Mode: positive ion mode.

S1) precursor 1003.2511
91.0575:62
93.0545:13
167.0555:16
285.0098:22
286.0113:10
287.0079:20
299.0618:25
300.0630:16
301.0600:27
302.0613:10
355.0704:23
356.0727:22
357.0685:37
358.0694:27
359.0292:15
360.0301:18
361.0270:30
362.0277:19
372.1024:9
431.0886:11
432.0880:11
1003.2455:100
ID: Fragments with one fitting formula: 93.0545 C3H9O3+. It comes off at 404 s.

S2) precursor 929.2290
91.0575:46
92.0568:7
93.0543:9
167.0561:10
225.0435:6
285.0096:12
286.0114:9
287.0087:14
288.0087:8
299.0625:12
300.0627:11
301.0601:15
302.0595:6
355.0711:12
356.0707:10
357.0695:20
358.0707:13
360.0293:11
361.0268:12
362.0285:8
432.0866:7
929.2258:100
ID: Fragments with one fitting formula: 93.0543 C3H9O3+. It comes off at 442 s.

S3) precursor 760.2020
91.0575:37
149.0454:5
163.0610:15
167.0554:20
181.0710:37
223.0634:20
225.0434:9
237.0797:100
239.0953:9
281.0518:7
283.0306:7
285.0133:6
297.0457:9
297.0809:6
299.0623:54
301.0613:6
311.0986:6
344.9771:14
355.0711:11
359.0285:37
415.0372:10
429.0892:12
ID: Reads as siloxane background ion. (p = 0.95). It comes off at 462 s.

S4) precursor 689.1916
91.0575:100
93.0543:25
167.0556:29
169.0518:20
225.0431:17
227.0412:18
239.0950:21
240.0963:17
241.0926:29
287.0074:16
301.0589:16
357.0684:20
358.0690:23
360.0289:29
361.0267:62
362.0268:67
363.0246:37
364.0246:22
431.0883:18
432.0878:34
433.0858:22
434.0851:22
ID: Fragments with one fitting formula: 93.0543 C3H9O3+. It comes off at 478 s.

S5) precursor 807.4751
79.0542:6 <C6H7+>
95.0861:5 <C7H11+>
117.0548:12 <C5H9O3+>
176.9926:12 <C3H7NaO5P+>
195.0032:100 <C3H9NaO6P+>
202.0267:5
251.2423:5
422.1270:6
423.2508:50
617.4528:6
635.4675:65
807.4756:45 <C42H73NaO11P+ (precursor)>
ID: Ion formula probably C42H73NaO11P+. It comes off at 480 s.

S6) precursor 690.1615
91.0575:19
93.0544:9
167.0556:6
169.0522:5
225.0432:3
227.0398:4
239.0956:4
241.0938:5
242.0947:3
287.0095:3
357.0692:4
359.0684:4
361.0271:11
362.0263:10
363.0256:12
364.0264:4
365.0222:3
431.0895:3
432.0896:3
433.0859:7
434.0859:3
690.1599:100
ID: Fragments with one fitting formula: 93.0544 C3H9O3+. It comes off at 483 s.

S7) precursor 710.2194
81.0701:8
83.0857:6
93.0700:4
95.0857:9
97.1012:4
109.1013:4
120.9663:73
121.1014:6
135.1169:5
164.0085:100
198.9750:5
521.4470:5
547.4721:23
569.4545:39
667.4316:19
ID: Fragments with one fitting formula: 135.1169 C10H15+, 121.1014 C9H13+, 95.0857 C7H11+, 83.0857 C6H11+, 81.0701 C6H9+. It comes off at 484 s.

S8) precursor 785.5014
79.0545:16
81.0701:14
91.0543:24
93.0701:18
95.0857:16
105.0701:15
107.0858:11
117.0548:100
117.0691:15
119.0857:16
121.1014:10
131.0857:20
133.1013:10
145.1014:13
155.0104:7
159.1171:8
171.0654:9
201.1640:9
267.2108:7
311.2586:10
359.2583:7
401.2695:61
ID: Fragments with one fitting formula: 159.1171 C12H15+, 145.1014 C11H13+, 133.1013 C10H13+, 131.0857 C10H11+, 121.1014 C9H13+, 119.0857 C9H11+, 117.0548 C5H9O3+, 107.0858 C8H11+, 105.0701 C8H9+, 95.0857 C7H11+, 93.0701 C7H9+, 91.0543 C7H7+, 81.0701 C6H9+, 79.0545 C6H7+. Commonly read as 91.0543 (benzyl or tropylium), though other structures fit. It comes off at 486 s.

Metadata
MS platform: Q Exactive
Run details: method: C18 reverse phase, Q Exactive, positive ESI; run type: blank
Dataset: Lab ETNP 2017 and 2018
